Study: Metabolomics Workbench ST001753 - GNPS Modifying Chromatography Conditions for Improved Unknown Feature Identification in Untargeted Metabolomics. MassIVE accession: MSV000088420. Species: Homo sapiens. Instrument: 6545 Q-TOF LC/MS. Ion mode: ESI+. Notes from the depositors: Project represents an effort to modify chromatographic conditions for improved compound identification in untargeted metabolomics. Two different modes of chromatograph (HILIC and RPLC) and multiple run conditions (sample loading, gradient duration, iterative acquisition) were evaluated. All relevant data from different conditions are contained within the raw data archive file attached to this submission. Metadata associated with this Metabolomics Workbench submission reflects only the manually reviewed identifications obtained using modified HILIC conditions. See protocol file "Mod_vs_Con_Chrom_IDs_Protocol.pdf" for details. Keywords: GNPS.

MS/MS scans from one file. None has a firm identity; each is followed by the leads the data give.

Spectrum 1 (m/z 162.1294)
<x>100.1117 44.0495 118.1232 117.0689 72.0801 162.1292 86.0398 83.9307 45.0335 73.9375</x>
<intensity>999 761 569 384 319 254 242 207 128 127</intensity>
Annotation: Low-mass fragments fit 100.1117 C6H14N+, 72.0801 C4H10N+, 44.0495 C2H6N+. No formula scored well. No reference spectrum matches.

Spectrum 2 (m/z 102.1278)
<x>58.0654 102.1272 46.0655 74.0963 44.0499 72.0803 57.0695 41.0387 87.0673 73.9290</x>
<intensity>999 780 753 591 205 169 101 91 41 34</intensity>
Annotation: Neutral losses: C2H4 to 74.0963, C2H7N to 57.0695, C4H8 to 46.0655. Fragments: 74.0963 C4H12N+, 72.0803 C4H10N+, 58.0654 C3H8N+, 57.0695 C4H9+, 46.0655 C2H8N+, 44.0499 C2H6N+. [M+H]+ of C6H15N, probably Triethylamine, CCN(CC)CC. Class: Organonitrogen compounds. Confidence 0.80.
Chance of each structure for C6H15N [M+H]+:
Triethylamine, CCN(CC)CC (80%)
something else (20%)

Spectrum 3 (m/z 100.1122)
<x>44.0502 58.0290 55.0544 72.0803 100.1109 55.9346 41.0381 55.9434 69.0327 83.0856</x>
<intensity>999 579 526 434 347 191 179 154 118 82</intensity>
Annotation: Neutral losses: C2H4 to 72.0803, C2H7N to 55.0544, C4H8 to 44.0502, C3H9N to 41.0381. Tentative composition C6H14N+. This spectrum alone may not be enough to confirm it. Confidence 0.84.
Chance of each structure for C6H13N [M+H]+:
CC1CCCCN1 (9%)
Cyclohexylamine, NC1CCCCC1 (5%)
something else (86%)

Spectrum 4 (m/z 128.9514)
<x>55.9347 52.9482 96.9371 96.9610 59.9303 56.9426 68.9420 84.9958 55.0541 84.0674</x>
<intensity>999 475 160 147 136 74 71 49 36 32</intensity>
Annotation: Reads as inorganic or metal-containing ion. Confidence 0.80.

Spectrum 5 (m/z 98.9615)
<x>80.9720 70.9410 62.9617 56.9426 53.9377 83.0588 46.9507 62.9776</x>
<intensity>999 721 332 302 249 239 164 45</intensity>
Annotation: Reads as inorganic or metal-containing ion. Confidence 0.80.

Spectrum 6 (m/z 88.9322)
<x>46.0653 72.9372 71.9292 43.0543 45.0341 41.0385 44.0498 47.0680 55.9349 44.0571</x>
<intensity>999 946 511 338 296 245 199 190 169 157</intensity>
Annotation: Likely iron adduct ion: FeHO2+. Confidence 0.97.

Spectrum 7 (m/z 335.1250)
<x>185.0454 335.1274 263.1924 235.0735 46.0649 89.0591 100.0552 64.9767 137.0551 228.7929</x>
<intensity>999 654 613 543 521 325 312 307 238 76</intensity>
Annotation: Low-mass fragments fit 89.0591 C4H9O2+, 46.0649 C2H8N+. No formula scored well. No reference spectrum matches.

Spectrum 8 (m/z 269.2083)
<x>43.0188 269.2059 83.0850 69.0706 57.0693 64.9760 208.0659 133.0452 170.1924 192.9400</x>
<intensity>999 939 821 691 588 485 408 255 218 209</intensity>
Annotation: Low-mass fragments fit 57.0693 C4H9+. No formula scored well. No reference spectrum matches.

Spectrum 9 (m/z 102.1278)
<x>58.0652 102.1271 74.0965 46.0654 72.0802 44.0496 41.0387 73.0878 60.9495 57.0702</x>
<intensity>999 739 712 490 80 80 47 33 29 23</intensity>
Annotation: Neutral losses: C2H4 to 74.0965, C4H8 to 46.0654. Peaks explained: 74.0965 C4H12N+, 72.0802 C4H10N+, 58.0652 C3H8N+, 46.0654 C2H8N+. [M+H]+ of C6H15N, probably Triethylamine, CCN(CC)CC. Class: Organonitrogen compounds. Confidence 0.80.
Chance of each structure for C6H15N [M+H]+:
Triethylamine, CCN(CC)CC (80%)
something else (20%)

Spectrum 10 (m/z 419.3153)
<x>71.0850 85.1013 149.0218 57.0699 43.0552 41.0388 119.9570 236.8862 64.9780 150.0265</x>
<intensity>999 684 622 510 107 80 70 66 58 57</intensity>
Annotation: Tentative composition C26H43O4+. This spectrum alone may not be enough to confirm it. Confidence 0.76.

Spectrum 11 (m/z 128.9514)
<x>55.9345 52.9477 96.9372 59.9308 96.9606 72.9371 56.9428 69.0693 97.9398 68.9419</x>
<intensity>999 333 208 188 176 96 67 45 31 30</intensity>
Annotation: Reads as inorganic or metal-containing ion. Confidence 0.80.

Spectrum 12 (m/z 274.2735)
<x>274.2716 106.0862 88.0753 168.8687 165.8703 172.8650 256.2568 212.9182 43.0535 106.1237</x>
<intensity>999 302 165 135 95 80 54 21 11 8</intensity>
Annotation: Low-mass fragments fit 106.0862 C4H12NO2+, 88.0753 C4H10NO+. No formula scored well. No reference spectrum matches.

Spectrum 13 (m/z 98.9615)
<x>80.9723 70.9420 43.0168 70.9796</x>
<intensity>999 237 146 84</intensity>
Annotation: Reads as inorganic or metal-containing ion. Confidence 0.80.

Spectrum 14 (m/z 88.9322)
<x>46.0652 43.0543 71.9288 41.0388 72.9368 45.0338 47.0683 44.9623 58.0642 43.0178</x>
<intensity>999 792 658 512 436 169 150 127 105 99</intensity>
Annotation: Likely iron adduct ion: FeHO2+. Confidence 0.97.

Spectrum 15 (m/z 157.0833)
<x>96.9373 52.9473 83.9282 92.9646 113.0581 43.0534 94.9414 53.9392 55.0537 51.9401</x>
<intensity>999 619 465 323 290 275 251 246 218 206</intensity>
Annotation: Reads as inorganic or metal-containing ion. Confidence 0.80.

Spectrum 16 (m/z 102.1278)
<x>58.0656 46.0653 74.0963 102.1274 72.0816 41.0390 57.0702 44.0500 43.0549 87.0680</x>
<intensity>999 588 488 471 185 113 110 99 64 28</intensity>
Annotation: Neutral losses: C2H4 to 74.0963, C2H7N to 57.0702, C4H8 to 46.0653. Peaks explained: 74.0963 C4H12N+, 72.0816 C4H10N+, 58.0656 C3H8N+, 46.0653 C2H8N+. [M+H]+ of C6H15N, probably Triethylamine, CCN(CC)CC. Class: Organonitrogen compounds. Confidence 0.80.
Chance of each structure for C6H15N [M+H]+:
Triethylamine, CCN(CC)CC (80%)
something else (20%)

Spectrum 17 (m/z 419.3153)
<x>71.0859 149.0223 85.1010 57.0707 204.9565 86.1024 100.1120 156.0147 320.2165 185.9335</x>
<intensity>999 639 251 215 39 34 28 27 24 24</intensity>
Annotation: Formula candidates: C26H43O4+, score 0.85. Top candidate: [M+H]+ of C26H42O4. Under C26H43O4+: main product ions: 149.0223 C8H5O3+, 85.1010 C6H13+, 71.0859 C5H11+. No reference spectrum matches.

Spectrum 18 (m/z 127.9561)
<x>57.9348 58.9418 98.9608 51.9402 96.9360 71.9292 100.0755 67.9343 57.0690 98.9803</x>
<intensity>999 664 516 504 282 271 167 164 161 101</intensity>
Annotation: Reads as inorganic or metal-containing ion. Confidence 0.80.

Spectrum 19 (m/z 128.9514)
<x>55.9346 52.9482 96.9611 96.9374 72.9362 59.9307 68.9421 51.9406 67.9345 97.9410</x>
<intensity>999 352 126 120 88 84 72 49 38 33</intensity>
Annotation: Reads as inorganic or metal-containing ion. Confidence 0.80.

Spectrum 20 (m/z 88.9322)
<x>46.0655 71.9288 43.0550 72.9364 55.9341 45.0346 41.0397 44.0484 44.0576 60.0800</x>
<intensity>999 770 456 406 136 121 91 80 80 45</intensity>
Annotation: Likely iron adduct ion: FeHO2+. Confidence 0.97.

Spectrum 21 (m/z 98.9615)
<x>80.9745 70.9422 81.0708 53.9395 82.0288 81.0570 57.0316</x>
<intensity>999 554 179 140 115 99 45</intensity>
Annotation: Reads as inorganic or metal-containing ion. Confidence 0.80.

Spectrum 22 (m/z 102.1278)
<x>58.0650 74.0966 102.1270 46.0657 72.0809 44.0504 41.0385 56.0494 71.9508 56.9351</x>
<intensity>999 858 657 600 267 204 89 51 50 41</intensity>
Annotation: Neutral losses: C2H4 to 74.0966, C4H8 to 46.0657. Assigned ions: 74.0966 C4H12N+, 58.0650 C3H8N+. [M+H]+ of C6H15N, probably Triethylamine, CCN(CC)CC. Class: Organonitrogen compounds. Confidence 0.80.
Chance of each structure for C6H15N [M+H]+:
Triethylamine, CCN(CC)CC (80%)
something else (20%)

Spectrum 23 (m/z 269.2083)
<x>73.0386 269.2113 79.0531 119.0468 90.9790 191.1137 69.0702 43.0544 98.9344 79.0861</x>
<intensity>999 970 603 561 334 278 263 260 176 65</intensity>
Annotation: Low-mass fragments fit 69.0702 C5H9+, 43.0544 C3H7+. No formula scored well. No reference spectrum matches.

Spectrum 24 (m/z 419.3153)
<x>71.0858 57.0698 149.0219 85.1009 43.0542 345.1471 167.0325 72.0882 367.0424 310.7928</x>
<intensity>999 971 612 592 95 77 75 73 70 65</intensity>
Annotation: Tentative composition C26H43O4+. This spectrum alone may not be enough to confirm it. Confidence 0.75.

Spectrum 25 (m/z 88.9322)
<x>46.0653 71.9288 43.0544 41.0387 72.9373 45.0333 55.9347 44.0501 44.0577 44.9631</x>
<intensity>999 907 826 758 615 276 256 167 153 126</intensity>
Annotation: Likely iron adduct ion: FeHO2+. Confidence 0.97.

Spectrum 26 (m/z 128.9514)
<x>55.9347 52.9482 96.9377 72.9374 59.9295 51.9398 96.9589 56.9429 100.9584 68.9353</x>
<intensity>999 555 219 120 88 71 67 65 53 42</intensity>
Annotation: Reads as inorganic or metal-containing ion. Confidence 0.80.

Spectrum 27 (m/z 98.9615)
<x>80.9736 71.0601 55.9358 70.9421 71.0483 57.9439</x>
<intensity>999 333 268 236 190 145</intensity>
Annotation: Reads as inorganic or metal-containing ion. Confidence 0.80.

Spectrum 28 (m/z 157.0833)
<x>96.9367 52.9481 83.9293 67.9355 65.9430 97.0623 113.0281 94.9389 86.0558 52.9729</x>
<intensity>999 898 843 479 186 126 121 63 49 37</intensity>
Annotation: Reads as inorganic or metal-containing ion. Confidence 0.80.

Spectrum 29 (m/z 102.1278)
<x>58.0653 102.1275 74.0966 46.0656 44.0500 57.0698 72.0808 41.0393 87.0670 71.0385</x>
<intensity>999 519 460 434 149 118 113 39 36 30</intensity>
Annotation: Neutral losses: C2H4 to 74.0966, C2H7N to 57.0698, C4H8 to 46.0656. Fragments: 74.0966 C4H12N+, 58.0653 C3H8N+, 46.0656 C2H8N+. [M+H]+ of C6H15N, probably Triethylamine, CCN(CC)CC. Class: Organonitrogen compounds. Confidence 0.80.
Chance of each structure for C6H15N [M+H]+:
Triethylamine, CCN(CC)CC (80%)
something else (20%)

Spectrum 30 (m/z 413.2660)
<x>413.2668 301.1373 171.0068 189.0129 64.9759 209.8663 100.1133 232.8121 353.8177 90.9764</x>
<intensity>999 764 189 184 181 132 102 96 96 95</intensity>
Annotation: The ion is C24H38NaO4+. Some main peaks are unassigned, so the spectrum may be mixed.

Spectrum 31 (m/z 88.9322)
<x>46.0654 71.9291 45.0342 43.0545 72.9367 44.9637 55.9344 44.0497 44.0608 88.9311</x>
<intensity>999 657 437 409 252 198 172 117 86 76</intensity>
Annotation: Likely iron adduct ion: FeHO2+. Confidence 0.97.

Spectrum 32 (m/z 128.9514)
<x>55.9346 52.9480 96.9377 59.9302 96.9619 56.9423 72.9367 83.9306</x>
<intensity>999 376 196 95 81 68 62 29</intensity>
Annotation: Reads as inorganic or metal-containing ion. Confidence 0.80.

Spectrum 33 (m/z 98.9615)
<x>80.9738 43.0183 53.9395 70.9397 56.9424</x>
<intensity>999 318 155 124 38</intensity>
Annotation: Reads as inorganic or metal-containing ion. Confidence 0.80.

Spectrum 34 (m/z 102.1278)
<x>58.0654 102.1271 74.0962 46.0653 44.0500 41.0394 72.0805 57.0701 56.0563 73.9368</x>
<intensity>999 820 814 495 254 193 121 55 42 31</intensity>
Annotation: Neutral losses: C2H4 to 74.0962, C4H8 to 46.0653. Assigned ions: 74.0962 C4H12N+, 72.0805 C4H10N+, 58.0654 C3H8N+, 46.0653 C2H8N+, 44.0500 C2H6N+, 41.0394 C3H5+. [M+H]+ of C6H15N, probably Triethylamine, CCN(CC)CC. Class: Organonitrogen compounds. Confidence 0.80.
Chance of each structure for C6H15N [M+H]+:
Triethylamine, CCN(CC)CC (80%)
something else (20%)
